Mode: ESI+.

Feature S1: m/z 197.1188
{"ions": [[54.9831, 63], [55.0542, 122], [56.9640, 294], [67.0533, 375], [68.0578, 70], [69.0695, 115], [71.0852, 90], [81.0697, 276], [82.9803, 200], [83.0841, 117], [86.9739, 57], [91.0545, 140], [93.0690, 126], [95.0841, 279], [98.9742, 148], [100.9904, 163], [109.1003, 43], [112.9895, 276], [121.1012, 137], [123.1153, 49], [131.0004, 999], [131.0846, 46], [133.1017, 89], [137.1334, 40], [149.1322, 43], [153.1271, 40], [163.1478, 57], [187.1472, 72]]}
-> Best ion formula, uncertain: C11H17O3+. The call may need more than this one scan. Much of the strong signal is not assigned to this ion. Observed at 244 s.

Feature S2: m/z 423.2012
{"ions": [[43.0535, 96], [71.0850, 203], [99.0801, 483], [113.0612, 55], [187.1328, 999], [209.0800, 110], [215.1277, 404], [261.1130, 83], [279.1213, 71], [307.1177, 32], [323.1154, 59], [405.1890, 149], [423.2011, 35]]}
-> Precursor loses H2O to 405.1890. Best ion formula, uncertain: C22H31O8+. A better scan would help confirm this. Observed at 229 s.

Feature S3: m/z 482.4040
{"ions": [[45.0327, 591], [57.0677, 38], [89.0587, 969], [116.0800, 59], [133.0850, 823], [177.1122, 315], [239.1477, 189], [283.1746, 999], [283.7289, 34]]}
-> Peaks explained: 283.1746 C12H27O7+, 45.0327 C2H5O+. Ion C25H56NO7+, likely [M+NH4]+ of C25H52O7; structure open. Class: Organooxygen compounds. Observed at 239 s.
Structure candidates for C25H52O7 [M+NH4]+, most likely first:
  CCCCCCCCCCCCCOCCOCCOCCOCCOCCOCCO: 12%
  CCCCCCCCCCCC(C)OCCOCCOCCOCCOCCOCCO (in silico): 7%
  something else: 81%

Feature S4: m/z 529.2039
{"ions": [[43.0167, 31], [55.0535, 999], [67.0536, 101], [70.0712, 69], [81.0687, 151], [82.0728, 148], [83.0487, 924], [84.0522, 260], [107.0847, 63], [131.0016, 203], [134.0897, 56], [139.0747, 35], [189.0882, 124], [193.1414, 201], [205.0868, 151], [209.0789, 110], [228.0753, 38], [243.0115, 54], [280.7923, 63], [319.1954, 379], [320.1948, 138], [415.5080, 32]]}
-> Best ion formula, uncertain: C26H34NaO10+. Observed at 241 s.

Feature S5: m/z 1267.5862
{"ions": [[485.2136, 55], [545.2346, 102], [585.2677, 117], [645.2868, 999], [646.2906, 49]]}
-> Composition C64H92NaO24+; not identified further. Much of the strong signal is not assigned to this ion. Observed at 218 s.

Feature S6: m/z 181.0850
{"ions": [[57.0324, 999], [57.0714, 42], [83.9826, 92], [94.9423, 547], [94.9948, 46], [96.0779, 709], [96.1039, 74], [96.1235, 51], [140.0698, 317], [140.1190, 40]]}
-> Ion C10H13O3+, likely [M+H]+ of C10H12O3; structure open. Observed at 241 s.

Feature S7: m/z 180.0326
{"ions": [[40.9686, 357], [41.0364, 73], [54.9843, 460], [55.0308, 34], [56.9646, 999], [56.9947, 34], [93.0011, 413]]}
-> Reads as inorganic or metal-containing ion. Observed at 221 s.

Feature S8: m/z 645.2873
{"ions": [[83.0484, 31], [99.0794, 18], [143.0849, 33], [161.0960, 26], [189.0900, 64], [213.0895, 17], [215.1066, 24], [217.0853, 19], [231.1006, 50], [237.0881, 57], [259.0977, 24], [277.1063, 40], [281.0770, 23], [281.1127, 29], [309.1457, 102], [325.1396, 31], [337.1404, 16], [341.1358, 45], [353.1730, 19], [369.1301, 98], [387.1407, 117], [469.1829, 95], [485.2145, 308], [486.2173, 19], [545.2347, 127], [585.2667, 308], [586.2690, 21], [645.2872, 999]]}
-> Precursor loses C2H4O2 to 585.2667. Ion C32H46NaO12+, likely [M+Na]+ of C32H46O12; structure open. Class: Carboxylic acids and derivatives. Observed at 216 s.
Structure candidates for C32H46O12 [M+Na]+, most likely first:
  thapsigargicin, CC=C(C)C(=O)OC1C(C)=C2C(C1OC(=O)CCCCC)C(C)(OC(C)=O)CC(OC(=O)CCC)C1(O)C2OC(=O)C1(C)O: 43%
  CC=C(C)C(=O)OC1C(C)=C2C(C1OC(=O)CCCCCCC)C(C)(OC(C)=O)CC(OC(C)=O)C1(O)C2OC(=O)C1(C)O: 8%
  CC=C(C)C(=O)OC1C(C)=C2C(C1OC(=O)CCCC)C(C)(OC(C)=O)CC(OC(=O)C(C)CC)C1(O)C2OC(=O)C1(C)O: 5%
  something else: 44%

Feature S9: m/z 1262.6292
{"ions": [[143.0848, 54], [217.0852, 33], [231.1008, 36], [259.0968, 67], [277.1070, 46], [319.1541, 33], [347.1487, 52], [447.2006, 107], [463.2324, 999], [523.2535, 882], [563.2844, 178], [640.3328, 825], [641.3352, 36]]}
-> Best ion formula, uncertain: C64H96NO24+. Another ion of the same compound would help confirm this. Much of the strong signal is not assigned to this ion. Observed at 214 s.

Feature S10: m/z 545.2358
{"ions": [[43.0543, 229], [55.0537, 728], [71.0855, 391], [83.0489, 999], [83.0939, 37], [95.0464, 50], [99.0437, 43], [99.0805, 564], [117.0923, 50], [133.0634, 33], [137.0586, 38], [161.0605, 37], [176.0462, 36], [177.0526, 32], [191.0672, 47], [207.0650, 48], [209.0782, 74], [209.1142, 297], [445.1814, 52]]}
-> Assigned ions: 83.0489 C5H7O+, 55.0537 C4H7+. [M+Na]+ of C27H38O10; best candidate, uncertain: Neohelmanthicin C, CC=C(C)C(=O)OC(c1cc(OC)c2c(c1)OCO2)C(C)OC(=O)C(C)(O)C(C)OC(=O)CCCCC. Observed at 229 s.
Structure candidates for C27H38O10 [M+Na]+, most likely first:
  Neohelmanthicin C, CC=C(C)C(=O)OC(c1cc(OC)c2c(c1)OCO2)C(C)OC(=O)C(C)(O)C(C)OC(=O)CCCCC: 57%
  something else: 43%

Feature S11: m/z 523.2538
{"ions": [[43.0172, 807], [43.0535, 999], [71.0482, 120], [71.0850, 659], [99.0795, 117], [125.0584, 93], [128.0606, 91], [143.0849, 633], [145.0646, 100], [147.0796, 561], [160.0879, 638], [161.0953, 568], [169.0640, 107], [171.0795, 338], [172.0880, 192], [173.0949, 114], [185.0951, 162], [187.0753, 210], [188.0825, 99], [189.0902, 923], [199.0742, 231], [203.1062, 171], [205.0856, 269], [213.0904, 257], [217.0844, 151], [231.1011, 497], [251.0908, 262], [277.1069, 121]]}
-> Fragments: 189.0902 C12H13O2+, 43.0535 C3H7+, 43.0172 C2H3O+. Best ion formula, uncertain: C27H39O10+. Observed at 216 s.

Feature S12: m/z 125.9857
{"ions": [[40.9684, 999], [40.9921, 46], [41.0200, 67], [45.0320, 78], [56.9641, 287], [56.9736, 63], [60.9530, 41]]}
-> Reads as inorganic or metal-containing ion. A better scan would help confirm this. Observed at 232 s.

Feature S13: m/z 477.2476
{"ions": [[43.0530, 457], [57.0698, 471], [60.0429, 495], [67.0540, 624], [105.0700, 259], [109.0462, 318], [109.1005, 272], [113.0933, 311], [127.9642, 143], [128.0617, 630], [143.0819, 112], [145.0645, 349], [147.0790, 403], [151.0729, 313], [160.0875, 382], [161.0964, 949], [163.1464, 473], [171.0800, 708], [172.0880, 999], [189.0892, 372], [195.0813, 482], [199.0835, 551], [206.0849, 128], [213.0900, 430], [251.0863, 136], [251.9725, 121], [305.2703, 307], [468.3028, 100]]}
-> Ion C26H37O8+, likely [M+H]+ of C26H36O8; structure open. A better scan would help confirm this. Observed at 235 s.

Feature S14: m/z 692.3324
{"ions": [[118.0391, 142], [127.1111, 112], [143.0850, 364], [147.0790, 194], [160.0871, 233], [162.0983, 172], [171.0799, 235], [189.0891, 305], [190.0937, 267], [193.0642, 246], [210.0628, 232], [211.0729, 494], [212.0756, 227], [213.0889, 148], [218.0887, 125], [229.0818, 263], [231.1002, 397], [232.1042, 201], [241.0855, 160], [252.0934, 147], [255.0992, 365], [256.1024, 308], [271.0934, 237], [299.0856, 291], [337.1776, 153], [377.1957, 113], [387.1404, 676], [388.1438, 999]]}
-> Best ion formula, uncertain: C34H52NaO13+. What was isolated is the M+1 isotope of that ion. Observed at 244 s.

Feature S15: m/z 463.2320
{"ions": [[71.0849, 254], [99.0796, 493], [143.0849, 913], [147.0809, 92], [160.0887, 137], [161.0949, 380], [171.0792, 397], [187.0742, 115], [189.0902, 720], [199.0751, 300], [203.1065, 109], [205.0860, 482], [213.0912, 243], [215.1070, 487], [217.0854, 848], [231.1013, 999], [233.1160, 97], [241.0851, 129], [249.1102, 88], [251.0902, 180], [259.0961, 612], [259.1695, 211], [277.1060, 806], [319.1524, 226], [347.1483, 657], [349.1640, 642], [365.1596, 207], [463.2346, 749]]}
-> By mass alone: 143.0849 C11H11+, 71.0849 C5H11+. Formula candidates: C25H35O8+ (score 0.58, explains 100%). If right, neutral C25H34O8, [M+H]+. Observed at 212 s.

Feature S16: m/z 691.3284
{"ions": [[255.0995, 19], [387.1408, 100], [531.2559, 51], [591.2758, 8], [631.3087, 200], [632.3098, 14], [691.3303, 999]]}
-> [M+Na]+ of C34H52O13; best candidate, uncertain: CC=C(C)C(=O)OC1C(C)=C2C(C1OC(=O)CCCCCCC)C(C)(OC(C)=O)CC(OC(=O)CCC)C(O)(C(C)(O)C(=O)O)C2O. Observed at 245 s.
Structure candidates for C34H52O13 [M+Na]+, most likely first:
  CC=C(C)C(=O)OC1C(C)=C2C(C1OC(=O)CCCCCCC)C(C)(OC(C)=O)CC(OC(=O)CCC)C(O)(C(C)(O)C(=O)O)C2O: 65%
  something else: 35%

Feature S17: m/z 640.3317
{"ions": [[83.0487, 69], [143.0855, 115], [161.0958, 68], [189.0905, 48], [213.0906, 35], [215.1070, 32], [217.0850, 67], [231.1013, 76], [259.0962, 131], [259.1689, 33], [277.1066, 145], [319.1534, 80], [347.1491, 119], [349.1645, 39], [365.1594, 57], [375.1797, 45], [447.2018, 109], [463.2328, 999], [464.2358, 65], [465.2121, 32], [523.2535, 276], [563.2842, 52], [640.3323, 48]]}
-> Fragments: 523.2535 C27H39O10+, 463.2328 C25H35O8+, 347.1491 C19H23O6+, 277.1066 C15H17O5+, 259.0962 C15H15O4+, 143.0855 C11H11+. Ion C32H50NO12+, likely [M+NH4]+ of C32H46O12; structure open. Observed at 215 s.
Structure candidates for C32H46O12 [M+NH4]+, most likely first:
  thapsigargicin, CC=C(C)C(=O)OC1C(C)=C2C(C1OC(=O)CCCCC)C(C)(OC(C)=O)CC(OC(=O)CCC)C1(O)C2OC(=O)C1(C)O: 49%
  something else: 51%

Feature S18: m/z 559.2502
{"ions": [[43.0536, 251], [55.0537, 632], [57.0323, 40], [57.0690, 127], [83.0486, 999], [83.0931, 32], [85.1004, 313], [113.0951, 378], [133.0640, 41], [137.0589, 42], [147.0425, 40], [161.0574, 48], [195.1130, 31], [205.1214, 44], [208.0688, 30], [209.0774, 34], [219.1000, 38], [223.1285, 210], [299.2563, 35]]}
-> Assigned ions: 113.0951 C7H13O+, 85.1004 C6H13+, 83.0486 C5H7O+, 55.0537 C4H7+. Best ion formula, uncertain: C28H40NaO10+. Observed at 246 s.
Structure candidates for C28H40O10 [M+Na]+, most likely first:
  CC=C(C)C(=O)OC(c1cc(OC)c2c(c1)OCO2)C(C)OC(=O)C(C)(O)C(C)OC(=O)CCCCCC (in silico): 12%
  something else: 88%

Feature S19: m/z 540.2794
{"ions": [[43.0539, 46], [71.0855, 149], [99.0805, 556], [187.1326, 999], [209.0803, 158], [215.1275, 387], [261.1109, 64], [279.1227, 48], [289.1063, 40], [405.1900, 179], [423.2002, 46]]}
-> Ion C27H42NO10+, likely [M+NH4]+ of C27H38O10; structure open. Class: Benzodioxoles. Observed at 224 s.
Structure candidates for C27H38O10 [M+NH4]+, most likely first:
  Neohelmanthicin C, CC=C(C)C(=O)OC(c1cc(OC)c2c(c1)OCO2)C(C)OC(=O)C(C)(O)C(C)OC(=O)CCCCC: 48%
  something else: 52%

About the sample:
Sample origin: Thapsia garganica
Preparation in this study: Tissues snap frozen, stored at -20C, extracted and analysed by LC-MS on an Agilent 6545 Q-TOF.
Project: Thapsia Chemical Defense
